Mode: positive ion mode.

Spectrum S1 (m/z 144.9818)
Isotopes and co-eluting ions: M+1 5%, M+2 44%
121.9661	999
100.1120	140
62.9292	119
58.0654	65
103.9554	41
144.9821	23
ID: Formula: undetermined. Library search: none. Retention 0.2 min.

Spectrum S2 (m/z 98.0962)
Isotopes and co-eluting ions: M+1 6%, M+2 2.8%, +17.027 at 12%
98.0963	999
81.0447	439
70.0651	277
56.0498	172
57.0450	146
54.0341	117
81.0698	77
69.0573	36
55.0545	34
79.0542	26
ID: Ion C6H12N+, likely [M+H]+ of C6H11N; structure open. Retention 0.2 min.
Annotated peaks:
  98.0963 precursor
  81.0698 C6H9+ (loss of NH3)
  70.0651 C4H8N+ (loss of C2H4)
  56.0498 C3H6N+ (loss of C3H6)
  55.0545 C4H7+ (loss of C2H5N)
  54.0341 C3H4N+ (loss of C3H8)

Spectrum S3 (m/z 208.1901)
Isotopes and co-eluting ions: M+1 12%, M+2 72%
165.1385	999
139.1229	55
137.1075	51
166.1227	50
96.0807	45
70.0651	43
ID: Formula: undetermined. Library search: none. Retention 0.2 min.

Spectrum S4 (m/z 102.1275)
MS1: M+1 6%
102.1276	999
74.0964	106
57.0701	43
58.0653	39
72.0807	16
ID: Ion C6H16N+, likely [M+H]+ of C6H15N; structure open. Retention 0.3 min.
Annotated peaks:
  102.1276 precursor
  74.0964 C4H12N+ (loss of C2H4)
  72.0807 C4H10N+ (loss of C2H6)
  58.0653 C3H8N+ (loss of C3H8)
  57.0701 C4H9+ (loss of C2H7N)
Possible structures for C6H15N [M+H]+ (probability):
  Triethylamine, CCN(CC)CC 0.44
  something else 0.56

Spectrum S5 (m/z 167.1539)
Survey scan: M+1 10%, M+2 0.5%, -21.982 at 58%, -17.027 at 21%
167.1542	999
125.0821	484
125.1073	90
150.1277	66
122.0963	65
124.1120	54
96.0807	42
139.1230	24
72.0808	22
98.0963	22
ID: Tentative composition C10H19N2+. Retention 0.3 min.

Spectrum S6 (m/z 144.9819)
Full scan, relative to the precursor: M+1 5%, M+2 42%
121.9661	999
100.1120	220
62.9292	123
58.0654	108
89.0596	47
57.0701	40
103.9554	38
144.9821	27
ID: Formula: undetermined. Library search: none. Retention 0.9 min.

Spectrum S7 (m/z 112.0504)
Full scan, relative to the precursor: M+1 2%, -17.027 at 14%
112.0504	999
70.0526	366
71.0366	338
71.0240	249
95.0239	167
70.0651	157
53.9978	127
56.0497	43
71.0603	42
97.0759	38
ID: Tentative composition C4H6N3O+. Retention 1.7 min.
Annotated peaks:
  112.0504 precursor
  95.0239 C4H3N2O+ (loss of NH3)
  71.0240 C2H3N2O+ (loss of C2H3N)
  56.0497 C3H6N+ (loss of CN2O)
  53.9978 C2NO+ (loss of C2H6N2)

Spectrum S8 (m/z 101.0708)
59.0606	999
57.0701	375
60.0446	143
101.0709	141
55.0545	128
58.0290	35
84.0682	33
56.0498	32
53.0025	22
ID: Ion C4H9N2O+, likely [M+H]+ of C4H8N2O; structure open. The spectrum may be mixed. Retention 1.8 min.
Annotated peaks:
  101.0709 precursor
  60.0446 C2H6NO+ (loss of C2H3N)
  59.0606 C2H7N2+ (loss of C2H2O)

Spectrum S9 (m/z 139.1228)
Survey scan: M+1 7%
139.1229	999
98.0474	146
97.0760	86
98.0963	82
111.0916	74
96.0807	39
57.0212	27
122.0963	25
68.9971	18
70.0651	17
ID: Ion formula C8H15N2+; adduct and structure open. Retention 2.1 min.
Annotated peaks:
  139.1229 precursor
  122.0963 C8H12N+ (loss of NH3)
  111.0916 C6H11N2+ (loss of C2H4)
  98.0963 C6H12N+ (loss of C2H3N)
  97.0760 C5H9N2+ (loss of C3H6)
  96.0807 C6H10N+ (loss of C2H5N)
  70.0651 C4H8N+ (loss of C4H7N)

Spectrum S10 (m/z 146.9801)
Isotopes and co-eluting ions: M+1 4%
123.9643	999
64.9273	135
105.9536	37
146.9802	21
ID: Probably not a sample metabolite as such: magnesium adduct ion, MgC2H4N2O2Cl+. Retention 2.2 min.

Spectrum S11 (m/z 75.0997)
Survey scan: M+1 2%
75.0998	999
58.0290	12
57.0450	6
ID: Tentative composition C4H12N+. What was isolated is the M+1 isotope of that ion. Retention 3.3 min.

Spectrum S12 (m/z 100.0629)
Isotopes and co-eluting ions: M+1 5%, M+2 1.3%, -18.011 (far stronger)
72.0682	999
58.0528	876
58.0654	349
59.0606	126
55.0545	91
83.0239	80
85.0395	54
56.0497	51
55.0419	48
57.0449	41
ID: Precursor loses CO to 72.0682, C2H2O to 58.0528. Small ions: 85.0395 C3H5N2O+, 59.0606 C2H7N2+, 58.0654 C3H8N+, 56.0497 C3H6N+, 55.0545 C4H7+. Formula: undetermined. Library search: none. Retention 3.4 min.

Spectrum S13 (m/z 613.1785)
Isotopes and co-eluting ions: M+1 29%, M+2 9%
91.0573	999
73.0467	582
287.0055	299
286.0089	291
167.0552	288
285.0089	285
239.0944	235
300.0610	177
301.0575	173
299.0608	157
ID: Formula: undetermined. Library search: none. Retention 3.5 min.

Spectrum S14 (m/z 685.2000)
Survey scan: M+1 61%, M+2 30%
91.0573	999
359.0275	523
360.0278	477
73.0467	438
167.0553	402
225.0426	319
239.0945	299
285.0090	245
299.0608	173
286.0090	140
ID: Likely siloxane background ion. This scan alone may not settle the call. Retention 3.5 min.

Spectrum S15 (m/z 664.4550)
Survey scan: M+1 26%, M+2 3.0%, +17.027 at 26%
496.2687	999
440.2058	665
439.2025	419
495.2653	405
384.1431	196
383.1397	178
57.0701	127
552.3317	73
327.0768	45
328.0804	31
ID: Ion formula C42H64O4P+; adduct and structure open. What was isolated is the M+1 isotope of that ion. Retention 3.6 min.

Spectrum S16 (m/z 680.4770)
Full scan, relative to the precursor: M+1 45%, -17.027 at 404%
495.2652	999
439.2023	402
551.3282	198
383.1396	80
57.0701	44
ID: [M+NH4]+ of C42H63O4P; a weak lead is Tris(2,4-di-tert-butylphenyl)phosphate, CC(C)(C)c1ccc(OP(=O)(Oc2ccc(C(C)(C)C)cc2C(C)(C)C)Oc2ccc(C(C)(C)C)cc2C(C)(C)C)c(C(C)(C)C)c1 or something close to it. Retention 3.6 min.
Annotated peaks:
  551.3282 C34H48O4P+ (loss of C8H19N)
  495.2652 C30H40O4P+ (loss of C12H27N)
  439.2023 C26H32O4P+
  383.1396 C22H24O4P+
  57.0701 C4H9+
Possible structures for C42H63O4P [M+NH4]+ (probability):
  Tris(2,4-di-tert-butylphenyl)phosphate, CC(C)(C)c1ccc(OP(=O)(Oc2ccc(C(C)(C)C)cc2C(C)(C)C)Oc2ccc(C(C)(C)C)cc2C(C)(C)C)c(C(C)(C)C)c1 0.47
  tris(3,5-ditert-butylphenyl) phosphate, CC(C)(C)c1cc(OP(=O)(Oc2cc(C(C)(C)C)cc(C(C)(C)C)c2)Oc2cc(C(C)(C)C)cc(C(C)(C)C)c2)cc(C(C)(C)C)c1 0.03
  something else 0.50

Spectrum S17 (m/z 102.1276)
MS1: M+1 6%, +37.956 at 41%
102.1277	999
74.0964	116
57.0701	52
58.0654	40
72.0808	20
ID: Ion C6H16N+, likely [M+H]+ of C6H15N; structure open. Class: Organonitrogen compounds. Retention 3.7 min.
Annotated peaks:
  102.1277 precursor
  74.0964 C4H12N+ (loss of C2H4)
  72.0808 C4H10N+ (loss of C2H6)
  58.0654 C3H8N+ (loss of C3H8)
  57.0701 C4H9+ (loss of C2H7N)
Possible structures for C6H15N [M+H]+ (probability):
  Triethylamine, CCN(CC)CC 0.41
  hexylamine, CCCCCCN 0.11
  methanidyl(pentan-2-yl)azanium, [CH2-][NH2+]C(C)CCC 0.07
  something else 0.41

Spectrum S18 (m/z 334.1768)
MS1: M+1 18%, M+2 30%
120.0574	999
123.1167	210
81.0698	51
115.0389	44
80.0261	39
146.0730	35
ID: Ion C16H29ClNO4+, likely [M+H]+ of C16H28ClNO4; structure open. Retention 3.8 min.
Annotated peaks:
  123.1167 C9H15+
  120.0574 C5H11ClN+
  115.0389 C5H7O3+
  81.0698 C6H9+
Possible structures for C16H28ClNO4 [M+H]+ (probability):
  CC1(C)CC(OC(=O)CCCC(=O)O)CC(C)(C)N1CCCl (in silico) 0.14
  something else 0.86

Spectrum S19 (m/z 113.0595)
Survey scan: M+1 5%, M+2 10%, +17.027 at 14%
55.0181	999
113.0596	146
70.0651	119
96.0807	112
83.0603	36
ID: Small ions: 55.0181 C3H3O+. Formula: undetermined. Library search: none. Retention 3.8 min.

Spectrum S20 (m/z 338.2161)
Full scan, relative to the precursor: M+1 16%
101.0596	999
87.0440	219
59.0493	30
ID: Tentative composition C15H32NO7+. Retention 3.8 min.
Annotated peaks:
  101.0596 C5H9O2+
  87.0440 C4H7O2+
Possible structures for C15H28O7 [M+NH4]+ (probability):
  2-[2-[2-(2-acetyloxypropoxy)propoxy]propoxy]ethyl acetate, CC(=O)OCCOCC(C)OCC(C)OCC(C)OC(C)=O 0.15
  something else 0.85

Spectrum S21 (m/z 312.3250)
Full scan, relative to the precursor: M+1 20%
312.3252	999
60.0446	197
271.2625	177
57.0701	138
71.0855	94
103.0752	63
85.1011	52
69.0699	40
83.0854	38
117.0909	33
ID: [M+H]+ of C20H41NO; a weak lead is N-octadecylacetamide, CCCCCCCCCCCCCCCCCCNC(C)=O or something close to it. This scan alone may not settle the call. Retention 3.8 min.
Annotated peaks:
  312.3252 precursor
  85.1011 C6H13+
  83.0854 C6H11+
  71.0855 C5H11+
  69.0699 C5H9+
  60.0446 C2H6NO+
  57.0701 C4H9+
Possible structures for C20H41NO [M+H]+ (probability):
  N-octadecylacetamide, CCCCCCCCCCCCCCCCCCNC(C)=O 0.63
  something else 0.37

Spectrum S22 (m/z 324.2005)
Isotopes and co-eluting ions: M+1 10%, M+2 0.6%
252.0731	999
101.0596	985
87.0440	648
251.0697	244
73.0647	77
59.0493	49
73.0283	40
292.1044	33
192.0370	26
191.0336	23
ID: Small ions: 101.0596 C5H9O2+, 87.0440 C4H7O2+, 73.0647 C4H9O+. Formula: undetermined. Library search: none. Retention 3.8 min.

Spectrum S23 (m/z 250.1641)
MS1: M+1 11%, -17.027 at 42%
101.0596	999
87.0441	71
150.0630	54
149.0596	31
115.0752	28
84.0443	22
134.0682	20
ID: Tentative composition C11H24NO5+. Retention 3.9 min.
Annotated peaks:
  101.0596 C5H9O2+ (loss of C6H15NO3)
  87.0441 C4H7O2+ (loss of C7H17NO3)

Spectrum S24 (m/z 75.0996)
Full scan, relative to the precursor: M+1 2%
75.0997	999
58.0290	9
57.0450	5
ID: Tentative composition C4H12N+. What was isolated is the M+1 isotope of that ion. Retention 4.0 min.

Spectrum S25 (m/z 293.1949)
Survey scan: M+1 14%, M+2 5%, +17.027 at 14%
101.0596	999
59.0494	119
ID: Ion C14H29O6+, likely [M+H]+ of C14H28O6; structure open. Retention 4.0 min.
Annotated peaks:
  101.0596 C5H9O2+ (loss of C9H20O4)
  59.0494 C3H7O+

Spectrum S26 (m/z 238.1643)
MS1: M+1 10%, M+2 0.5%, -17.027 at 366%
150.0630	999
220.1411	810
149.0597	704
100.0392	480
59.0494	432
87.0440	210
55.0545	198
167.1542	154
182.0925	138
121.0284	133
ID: Small ions: 167.1542 C10H19N2+, 59.0494 C3H7O+, 55.0545 C4H7+. Formula: undetermined. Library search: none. Retention 4.2 min.

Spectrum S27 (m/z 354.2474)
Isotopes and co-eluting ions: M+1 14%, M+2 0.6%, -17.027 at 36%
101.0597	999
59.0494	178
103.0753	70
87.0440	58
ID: Tentative composition C16H36NO7+. Retention 4.2 min.
Annotated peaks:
  103.0753 C5H11O2+
  101.0597 C5H9O2+
  87.0440 C4H7O2+
  59.0494 C3H7O+

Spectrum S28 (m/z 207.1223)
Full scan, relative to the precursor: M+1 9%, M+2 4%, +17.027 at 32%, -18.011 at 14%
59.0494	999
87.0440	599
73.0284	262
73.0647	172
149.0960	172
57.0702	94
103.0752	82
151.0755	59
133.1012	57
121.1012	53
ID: Ion C9H19O5+, likely [M+H]+ of C9H18O5; structure open. Retention 4.3 min.
Annotated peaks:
  103.0752 C5H11O2+ (loss of C4H8O3)
  87.0440 C4H7O2+ (loss of C5H12O3)
  73.0647 C4H9O+ (loss of C5H10O4)
  73.0284 C3H5O2+ (loss of C6H14O3)
  59.0494 C3H7O+ (loss of C6H12O4)
  57.0702 C4H9+ (loss of C5H10O5)
Possible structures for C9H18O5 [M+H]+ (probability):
  methyl 3-[2-(2-methoxyethoxy)ethoxy]propanoate, COCCOCCOCCC(=O)OC 0.23
  2-[2-[2-(2-methoxyethoxy)ethoxy]ethoxy]acetaldehyde, COCCOCCOCCOCC=O 0.08
  COCCOCCOCCOC(C)=O 0.04
  something else 0.65

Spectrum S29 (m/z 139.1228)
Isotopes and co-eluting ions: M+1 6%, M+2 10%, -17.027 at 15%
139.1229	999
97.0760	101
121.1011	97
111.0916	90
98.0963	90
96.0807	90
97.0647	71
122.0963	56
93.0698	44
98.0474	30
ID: Ion formula C8H15N2+; adduct and structure open. This scan alone may not settle the call. Retention 4.4 min.
Annotated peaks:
  139.1229 precursor
  122.0963 C8H12N+ (loss of NH3)
  111.0916 C6H11N2+ (loss of C2H4)
  98.0963 C6H12N+ (loss of C2H3N)
  97.0760 C5H9N2+ (loss of C3H6)
  96.0807 C6H10N+ (loss of C2H5N)
  93.0698 C7H9+ (loss of CH6N2)

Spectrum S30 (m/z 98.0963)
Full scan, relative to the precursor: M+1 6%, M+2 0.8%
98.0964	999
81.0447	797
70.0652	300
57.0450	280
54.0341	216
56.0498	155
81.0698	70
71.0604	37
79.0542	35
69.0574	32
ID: Ion C6H12N+, likely [M+H]+ of C6H11N; structure open. Retention 4.4 min.

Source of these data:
Organism or sample type: Mus musculus
MS platform: Thermo Exactive Plus Orbitrap
Genotype: wild type
Time: 9 h
Material: bone marrow-derived macrophages
Method: HILIC, positive mode
Treatment: cystine starvation
This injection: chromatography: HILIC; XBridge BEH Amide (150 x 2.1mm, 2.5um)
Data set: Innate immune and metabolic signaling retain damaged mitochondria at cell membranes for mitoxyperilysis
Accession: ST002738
